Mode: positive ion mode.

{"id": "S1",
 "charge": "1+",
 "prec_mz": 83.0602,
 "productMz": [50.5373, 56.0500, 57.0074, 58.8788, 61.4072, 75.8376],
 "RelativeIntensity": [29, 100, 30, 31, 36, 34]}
Ion C4H7N2+, likely [M+H]+ of C4H6N2; structure open. Much of the strong signal is not assigned to this ion. tR 0.1 min. Energy setting: 53.

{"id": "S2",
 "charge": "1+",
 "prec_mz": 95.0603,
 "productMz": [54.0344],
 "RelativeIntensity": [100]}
Composition C5H7N2+; not identified further. Confidence 0.95. tR 0.0 min. Energy setting: 53.
Peak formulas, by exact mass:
54.0344: C3H4N+

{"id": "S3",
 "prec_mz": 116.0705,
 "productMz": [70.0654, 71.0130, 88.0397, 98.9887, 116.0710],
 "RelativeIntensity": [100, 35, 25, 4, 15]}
Ion C5H10NO2+, likely [M+H]+ of C5H9NO2; structure open. Class: Carboxylic acids and derivatives. Confidence 0.88. tR 0.0 min. Energy setting: 53.
Chance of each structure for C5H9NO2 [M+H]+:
Proline, O=C(O)C1CCCN1 (0.41)
something else (0.59)
Peak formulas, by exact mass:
70.0654: C4H8N+
71.0130: C3H3O2+
88.0397: C3H6NO2+
116.0710: C5H10NO2+ (precursor)

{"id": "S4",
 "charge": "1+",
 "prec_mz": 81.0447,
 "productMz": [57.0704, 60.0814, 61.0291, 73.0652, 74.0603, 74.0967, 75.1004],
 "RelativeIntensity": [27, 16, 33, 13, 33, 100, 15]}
Composition C4H5N2+; not identified further. This scan alone may not settle the call. Much of the strong signal is not assigned to this ion. tR 0.0 min. Energy setting: 53.

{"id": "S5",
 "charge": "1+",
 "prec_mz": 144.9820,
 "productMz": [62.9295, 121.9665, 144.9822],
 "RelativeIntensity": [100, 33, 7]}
Reads as inorganic or metal-containing ion. Confidence 0.80. tR 0.0 min. Energy setting: 53.

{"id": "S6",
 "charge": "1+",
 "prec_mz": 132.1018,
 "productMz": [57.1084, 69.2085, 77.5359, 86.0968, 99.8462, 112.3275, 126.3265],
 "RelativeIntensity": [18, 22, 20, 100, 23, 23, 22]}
Composition C6H14NO2+; not identified further. This scan alone may not settle the call. Much of the strong signal is not assigned to this ion. tR 0.1 min. Energy setting: 53.

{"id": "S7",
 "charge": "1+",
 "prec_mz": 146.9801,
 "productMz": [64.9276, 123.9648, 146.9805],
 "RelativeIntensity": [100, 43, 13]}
Reads as inorganic or metal-containing ion. This scan alone may not settle the call. Confidence 0.78. tR 0.1 min. Energy setting: 53.

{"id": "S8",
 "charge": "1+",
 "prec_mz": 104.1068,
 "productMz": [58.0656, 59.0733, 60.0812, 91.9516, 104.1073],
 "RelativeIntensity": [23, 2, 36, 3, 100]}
Tentatively Choline, C[N+](C)(C)CCO or a related isomer (C5H14NO, [M]+). Class: Organonitrogen compounds. Confidence 0.62. tR 0.0 min. Energy setting: 53.
Chance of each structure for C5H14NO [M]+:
Choline, C[N+](C)(C)CCO (0.47)
something else (0.53)
Peak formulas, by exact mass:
58.0656: C3H8N+
60.0812: C3H10N+
104.1073: C5H14NO+ (precursor)

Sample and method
Organism: Rattus norvegicus
Acquired on: Thermo Q Exactive Orbitrap
Material: serum
Time: 3 weeks treatment
Health: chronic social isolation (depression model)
Treatment: vehicle (saline)
Sample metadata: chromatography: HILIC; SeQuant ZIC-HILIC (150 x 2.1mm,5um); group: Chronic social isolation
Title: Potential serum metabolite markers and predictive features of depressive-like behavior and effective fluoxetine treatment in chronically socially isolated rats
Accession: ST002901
